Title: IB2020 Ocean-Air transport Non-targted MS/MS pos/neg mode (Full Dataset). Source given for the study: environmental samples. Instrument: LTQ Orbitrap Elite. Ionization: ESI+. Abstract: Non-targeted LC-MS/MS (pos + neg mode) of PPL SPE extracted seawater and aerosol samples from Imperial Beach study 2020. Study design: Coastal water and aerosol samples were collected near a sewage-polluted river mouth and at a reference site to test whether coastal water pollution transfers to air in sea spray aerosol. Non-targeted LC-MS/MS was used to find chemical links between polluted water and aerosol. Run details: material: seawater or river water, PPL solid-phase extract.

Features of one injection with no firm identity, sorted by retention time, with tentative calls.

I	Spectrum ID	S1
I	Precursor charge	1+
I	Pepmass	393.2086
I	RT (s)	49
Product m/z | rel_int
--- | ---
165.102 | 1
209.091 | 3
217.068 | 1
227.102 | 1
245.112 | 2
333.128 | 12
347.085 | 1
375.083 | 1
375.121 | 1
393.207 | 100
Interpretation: Ion formula probably C16H34NaO9+. This ion alone may not settle the call.

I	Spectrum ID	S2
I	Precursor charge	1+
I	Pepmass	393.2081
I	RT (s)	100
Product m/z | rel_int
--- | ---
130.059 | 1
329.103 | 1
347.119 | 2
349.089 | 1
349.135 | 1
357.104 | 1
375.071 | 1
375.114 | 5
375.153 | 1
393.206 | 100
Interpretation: Composition C16H34NaO9+; not identified further. This ion alone may not settle the call.

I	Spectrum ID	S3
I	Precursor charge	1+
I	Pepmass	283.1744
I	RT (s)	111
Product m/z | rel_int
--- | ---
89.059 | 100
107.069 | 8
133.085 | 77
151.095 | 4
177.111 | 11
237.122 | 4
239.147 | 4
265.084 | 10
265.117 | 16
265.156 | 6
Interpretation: Candidate ion formulas, none certain: C12H27O7+ (score 0.80, explains 53%). The first would be C12H26O7 as [M+H]+. If C12H27O7+: peaks explained: 239.147 C10H23O6+, 177.111 C8H17O4+, 151.095 C6H15O4+, 133.085 C6H13O3+, 107.069 C4H11O3+, 89.059 C4H9O2+. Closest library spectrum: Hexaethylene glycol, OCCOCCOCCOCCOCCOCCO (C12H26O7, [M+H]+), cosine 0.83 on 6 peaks; too weak to name it.
